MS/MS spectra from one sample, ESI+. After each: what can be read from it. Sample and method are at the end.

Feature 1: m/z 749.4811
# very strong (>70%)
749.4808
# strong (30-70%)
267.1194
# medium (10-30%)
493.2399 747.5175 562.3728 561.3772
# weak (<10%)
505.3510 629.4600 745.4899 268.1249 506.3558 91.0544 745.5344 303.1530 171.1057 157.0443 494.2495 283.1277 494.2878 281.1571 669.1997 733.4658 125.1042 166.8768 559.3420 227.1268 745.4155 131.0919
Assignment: Low-mass fragments fit 91.0544 C7H7+. RT 7.6 min.

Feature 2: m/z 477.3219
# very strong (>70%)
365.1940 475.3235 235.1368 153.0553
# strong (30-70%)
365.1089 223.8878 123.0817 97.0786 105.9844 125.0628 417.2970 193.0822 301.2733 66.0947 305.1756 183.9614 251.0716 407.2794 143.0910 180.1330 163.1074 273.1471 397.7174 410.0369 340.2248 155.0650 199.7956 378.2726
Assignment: Ion formula probably C28H45O6+. RT 7.8 min.

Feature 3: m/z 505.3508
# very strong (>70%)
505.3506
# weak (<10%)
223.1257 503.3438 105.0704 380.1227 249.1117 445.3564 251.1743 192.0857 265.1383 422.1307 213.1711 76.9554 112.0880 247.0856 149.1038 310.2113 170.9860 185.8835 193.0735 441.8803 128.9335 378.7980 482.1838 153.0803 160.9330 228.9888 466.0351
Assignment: Ion formula probably C30H49O6+. This scan alone may not settle the call. RT 7.5 min.

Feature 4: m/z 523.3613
# very strong (>70%)
523.3611 [C28H52NaO7+ precursor]
# medium (10-30%)
521.3463 211.0935 [C9H16NaO4+]
# weak (<10%)
313.2742 [C19H37O3+] 209.0783 [C9H14NaO4+] 267.1208 [C12H20NaO5+] 212.0987 269.1290 265.1005 171.1005 [C9H15O3+] 520.2589 314.2792 268.1245 521.4026 503.3423 125.0940 [C6H14NaO+] 257.2506 335.2576 498.6604 245.1405 355.1125 135.1224 217.1659 321.1306 207.0978 264.8759 271.7613 483.3630
Assignment: The ion is C28H52NaO7+. Class: Glycerolipids. RT 7.3 min.

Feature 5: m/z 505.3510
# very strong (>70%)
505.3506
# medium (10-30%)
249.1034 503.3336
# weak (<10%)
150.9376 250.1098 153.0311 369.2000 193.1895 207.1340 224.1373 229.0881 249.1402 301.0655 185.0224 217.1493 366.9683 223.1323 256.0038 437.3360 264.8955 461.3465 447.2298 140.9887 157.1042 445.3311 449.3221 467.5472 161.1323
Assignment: Ion formula probably C30H49O6+. This scan alone may not settle the call. RT 7.5 min.

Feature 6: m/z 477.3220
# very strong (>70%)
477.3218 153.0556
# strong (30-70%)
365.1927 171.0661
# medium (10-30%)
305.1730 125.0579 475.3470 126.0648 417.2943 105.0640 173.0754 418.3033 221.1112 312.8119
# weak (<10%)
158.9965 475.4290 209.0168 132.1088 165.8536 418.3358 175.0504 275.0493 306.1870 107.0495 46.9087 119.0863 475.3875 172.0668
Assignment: Ion formula probably C28H45O6+. RT 7.7 min.

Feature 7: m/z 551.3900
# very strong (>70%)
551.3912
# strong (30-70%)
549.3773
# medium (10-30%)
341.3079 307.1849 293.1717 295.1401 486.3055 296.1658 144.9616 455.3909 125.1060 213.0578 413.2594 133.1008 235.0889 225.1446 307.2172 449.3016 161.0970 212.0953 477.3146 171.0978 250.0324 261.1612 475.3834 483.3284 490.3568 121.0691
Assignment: Precursor loses C5H8 to 483.3284. Low-mass fragments fit 133.1008 C10H13+. RT 7.7 min.

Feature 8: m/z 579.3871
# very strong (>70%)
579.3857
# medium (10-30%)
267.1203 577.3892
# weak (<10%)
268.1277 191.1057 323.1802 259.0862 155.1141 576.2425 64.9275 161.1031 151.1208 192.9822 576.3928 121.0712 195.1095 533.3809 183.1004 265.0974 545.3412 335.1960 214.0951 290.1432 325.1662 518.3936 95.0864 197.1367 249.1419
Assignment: Precursor loses CH2O2 to 533.3809. Low-mass fragments fit 95.0864 C7H11+. RT 7.3 min.

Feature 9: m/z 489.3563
# very strong (>70%)
233.1161 [C14H17O3+]
# medium (10-30%)
489.3491 234.1195
# weak (<10%)
235.1300 226.0977 381.2676 487.3428 68.0110 105.0753 149.1333 200.9832
Assignment: Ion formula probably C30H49O5+. This scan alone may not settle the call. RT 7.8 min.

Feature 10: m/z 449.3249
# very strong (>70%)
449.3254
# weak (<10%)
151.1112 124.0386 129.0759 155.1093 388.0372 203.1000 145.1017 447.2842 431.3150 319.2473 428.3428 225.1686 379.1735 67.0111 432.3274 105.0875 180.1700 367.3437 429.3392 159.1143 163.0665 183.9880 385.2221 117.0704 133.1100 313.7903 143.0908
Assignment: Ion formula probably C27H45O5+. RT 7.4 min.

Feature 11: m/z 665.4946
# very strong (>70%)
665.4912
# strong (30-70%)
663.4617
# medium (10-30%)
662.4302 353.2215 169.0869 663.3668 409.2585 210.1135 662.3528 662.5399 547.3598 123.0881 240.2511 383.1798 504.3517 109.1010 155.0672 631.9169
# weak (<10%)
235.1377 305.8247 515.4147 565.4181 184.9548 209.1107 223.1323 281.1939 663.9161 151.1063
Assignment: Low-mass fragments fit 109.1010 C8H13+. RT 7.5 min.

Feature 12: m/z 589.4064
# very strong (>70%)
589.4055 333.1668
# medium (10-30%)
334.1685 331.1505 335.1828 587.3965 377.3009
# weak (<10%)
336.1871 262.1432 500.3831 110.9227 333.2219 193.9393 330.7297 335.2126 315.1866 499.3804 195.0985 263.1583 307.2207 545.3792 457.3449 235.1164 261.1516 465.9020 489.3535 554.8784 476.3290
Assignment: Ion formula probably C35H57O7+. This scan alone may not settle the call. RT 7.9 min.

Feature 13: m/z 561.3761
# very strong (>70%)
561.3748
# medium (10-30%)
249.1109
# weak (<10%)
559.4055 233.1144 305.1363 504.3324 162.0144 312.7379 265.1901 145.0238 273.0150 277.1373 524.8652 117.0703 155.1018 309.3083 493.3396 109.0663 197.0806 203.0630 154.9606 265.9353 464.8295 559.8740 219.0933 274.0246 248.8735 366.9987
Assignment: Low-mass fragments fit 117.0703 C9H9+. RT 7.6 min.

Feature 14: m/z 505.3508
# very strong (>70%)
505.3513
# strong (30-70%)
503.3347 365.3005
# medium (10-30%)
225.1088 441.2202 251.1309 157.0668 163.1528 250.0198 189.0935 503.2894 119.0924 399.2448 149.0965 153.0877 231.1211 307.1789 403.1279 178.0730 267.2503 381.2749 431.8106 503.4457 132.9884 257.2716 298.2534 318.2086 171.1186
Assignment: Ion formula probably C28H50NaO6+. Another ion of the same compound would help confirm this. Much of the strong signal is not assigned to this ion. RT 7.2 min.

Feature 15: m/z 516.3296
# very strong (>70%)
516.3277 [C28H47NNaO6+ precursor] 202.1206 [C11H17NNaO+] 266.1365 [C12H21NNaO4+] 248.1250 [C12H19NNaO3+] 147.1169 [C11H15+] 514.3593
# strong (30-70%)
217.0761 317.1808 213.1130 [C11H17O4+] 404.1951 513.3563 458.3269 [C28H44NO4+ (loss of H3NaO2)] 227.1451 248.0586 456.3102 313.2129 [C19H30NaO2+] 339.2845 359.2163 284.1726 460.2709 297.7797 165.0888 [C8H14NaO2+] 239.2227 249.1241 121.0647 [C8H9O+] 369.2383 [C22H34NaO3+ (loss of C6H13NO3)] 103.9552 123.0401
Assignment: Ion C28H47NNaO6+, likely [M+Na]+ of C28H47NO6; structure open. This scan alone may not settle the call. RT 7.2 min.

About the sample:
Species named by the depositors: Homo sapiens
Instrument: maXis
Preparation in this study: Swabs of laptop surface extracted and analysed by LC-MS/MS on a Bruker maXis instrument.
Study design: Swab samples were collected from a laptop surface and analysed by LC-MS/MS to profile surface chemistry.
Material: laptop surface swab
Setting: laptop surface
Dataset: laptop v3
